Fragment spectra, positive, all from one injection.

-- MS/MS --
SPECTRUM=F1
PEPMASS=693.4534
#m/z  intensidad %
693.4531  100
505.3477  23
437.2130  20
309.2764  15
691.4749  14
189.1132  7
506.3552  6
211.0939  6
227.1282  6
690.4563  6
Ion formula probably C37H66NaO10+. Observed at 490 s.
Assigned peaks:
  693.4531 = C37H66NaO10+ (precursor)
  505.3477 = C28H50NaO6+
  437.2130 = C21H34NaO8+
  309.2764 = C18H38NaO2+
  227.1282 = C12H19O4+
  211.0939 = C9H16NaO4+
  189.1132 = C9H17O4+

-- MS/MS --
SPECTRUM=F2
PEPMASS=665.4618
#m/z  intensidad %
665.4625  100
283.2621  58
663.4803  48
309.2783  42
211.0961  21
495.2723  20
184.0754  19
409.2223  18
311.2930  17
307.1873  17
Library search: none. No formula scored well. Observed at 494 s.

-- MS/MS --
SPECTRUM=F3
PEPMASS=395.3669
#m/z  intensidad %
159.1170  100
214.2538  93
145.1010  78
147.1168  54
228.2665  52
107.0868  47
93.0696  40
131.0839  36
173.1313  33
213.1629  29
Ion formula C29H47+; adduct and structure open. A better scan would help confirm this. Observed at 503 s.

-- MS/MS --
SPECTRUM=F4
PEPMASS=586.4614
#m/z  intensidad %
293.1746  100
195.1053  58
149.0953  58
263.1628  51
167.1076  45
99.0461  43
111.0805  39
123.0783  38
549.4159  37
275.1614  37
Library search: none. No formula scored well. Fragments with one fitting formula: 167.1076 C10H15O2+. Observed at 506 s.

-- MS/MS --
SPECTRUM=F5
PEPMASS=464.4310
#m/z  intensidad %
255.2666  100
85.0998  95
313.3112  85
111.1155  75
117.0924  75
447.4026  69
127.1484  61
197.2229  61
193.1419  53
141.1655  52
Ion formula probably C26H58NO5+. A better scan would help confirm this. Observed at 506 s.

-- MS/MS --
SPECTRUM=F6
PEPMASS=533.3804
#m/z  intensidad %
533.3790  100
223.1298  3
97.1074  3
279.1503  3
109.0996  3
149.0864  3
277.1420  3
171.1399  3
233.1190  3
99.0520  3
Ion formula probably C30H54NaO6+. Another ion of the same compound would help confirm this. Observed at 508 s.

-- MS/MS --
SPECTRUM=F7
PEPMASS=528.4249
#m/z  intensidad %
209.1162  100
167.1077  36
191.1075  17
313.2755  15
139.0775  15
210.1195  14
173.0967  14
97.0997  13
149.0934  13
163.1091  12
Ion formula probably C30H58NO6+. Observed at 508 s.
Assigned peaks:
  313.2755 = C19H37O3+
  209.1162 = C12H17O3+
  191.1075 = C12H15O2+
  173.0967 = C12H13O+
  167.1077 = C10H15O2+

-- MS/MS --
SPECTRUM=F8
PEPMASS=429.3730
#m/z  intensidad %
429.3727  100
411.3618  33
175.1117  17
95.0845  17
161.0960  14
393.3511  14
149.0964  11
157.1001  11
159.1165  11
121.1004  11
Tentatively CCC(CCC(C)C1CCC2C3C(=O)C=C4CC(O)CCC4(C)C3CCC12C)C(C)C or a related isomer (C29H48O2, [M+H]+). Class: Steroids and steroid derivatives. Observed at 509 s.
Assigned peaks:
  429.3727 = C29H49O2+ (precursor)
  411.3618 = C29H47O+
  393.3511 = C29H45+
  175.1117 = C12H15O+
  161.0960 = C11H13O+
  159.1165 = C12H15+
  149.0964 = C10H13O+
  121.1004 = C9H13+
  95.0845 = C7H11+
Candidates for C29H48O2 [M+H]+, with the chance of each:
  42% CCC(CCC(C)C1CCC2C3C(=O)C=C4CC(O)CCC4(C)C3CCC12C)C(C)C
  10% CCC(CCC(C)C1CCC2C3C(C=O)=C4CC(O)CCC4(C)C3CCC12C)C(C)C
  5% Stigmastane-3,6-dione, CCC(CCC(C)C1CCC2C3CC(=O)C4CC(=O)CCC4(C)C3CCC12C)C(C)C
  43% something else

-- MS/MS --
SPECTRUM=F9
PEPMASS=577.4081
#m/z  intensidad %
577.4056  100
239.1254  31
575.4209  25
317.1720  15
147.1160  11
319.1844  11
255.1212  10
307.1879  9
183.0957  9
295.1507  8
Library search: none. No formula scored well. Observed at 512 s.

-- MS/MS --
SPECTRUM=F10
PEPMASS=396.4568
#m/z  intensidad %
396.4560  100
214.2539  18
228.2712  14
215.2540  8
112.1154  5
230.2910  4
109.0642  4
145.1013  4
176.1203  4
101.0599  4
Ion formula probably C27H58N+. Observed at 513 s.

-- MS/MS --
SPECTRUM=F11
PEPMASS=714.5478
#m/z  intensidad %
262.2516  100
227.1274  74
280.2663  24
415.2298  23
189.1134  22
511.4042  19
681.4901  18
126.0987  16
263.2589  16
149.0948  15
Ion formula C40H76NO9+; adduct and structure open. A better scan would help confirm this. Observed at 513 s.

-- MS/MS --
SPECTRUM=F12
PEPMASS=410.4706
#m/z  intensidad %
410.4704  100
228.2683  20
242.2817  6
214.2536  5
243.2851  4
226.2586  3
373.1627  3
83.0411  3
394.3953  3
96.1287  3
Ion formula probably C28H60N+. Observed at 514 s.

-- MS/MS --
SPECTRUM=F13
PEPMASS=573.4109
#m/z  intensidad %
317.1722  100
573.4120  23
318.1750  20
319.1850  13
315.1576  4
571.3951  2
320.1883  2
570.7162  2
Ion C33H58NaO6+, likely [M+Na]+ of C33H58O6; structure open. Observed at 520 s.
Assigned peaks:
  573.4120 = C33H58NaO6+ (precursor)
  317.1722 = C17H26NaO4+

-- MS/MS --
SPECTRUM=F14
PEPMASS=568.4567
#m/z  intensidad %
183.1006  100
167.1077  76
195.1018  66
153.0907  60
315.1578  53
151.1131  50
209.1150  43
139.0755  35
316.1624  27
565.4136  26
Ion C33H62NO6+, likely [M+NH4]+ of C33H58O6; structure open. Observed at 521 s.
Assigned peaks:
  195.1018 = C11H15O3+
  183.1006 = C10H15O3+
  167.1077 = C10H15O2+
  153.0907 = C9H13O2+
  139.0755 = C8H11O2+

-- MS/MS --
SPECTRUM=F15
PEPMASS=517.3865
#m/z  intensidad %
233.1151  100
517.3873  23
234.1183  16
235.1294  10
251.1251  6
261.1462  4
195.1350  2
Ion C30H54NaO5+, likely [M+Na]+ of C30H54O5; structure open. Observed at 522 s.
Assigned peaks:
  517.3873 = C30H54NaO5+ (precursor)
  251.1251 = C12H20NaO4+
  235.1294 = C12H20NaO3+
  233.1151 = C12H18NaO3+

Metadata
Organism or sample type: Homo sapiens
Mass spectrometer: maXis
Preparation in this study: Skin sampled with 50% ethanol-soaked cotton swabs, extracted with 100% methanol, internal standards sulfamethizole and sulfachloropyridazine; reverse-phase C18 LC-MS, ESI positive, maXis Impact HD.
Run details: treatment: immunosuppressant therapy after organ transplant; method: reverse phase C18, ESI positive, maXis Impact HD; clinical group: transplant recipients, chronic illness; extract: methanol 100%
Dataset: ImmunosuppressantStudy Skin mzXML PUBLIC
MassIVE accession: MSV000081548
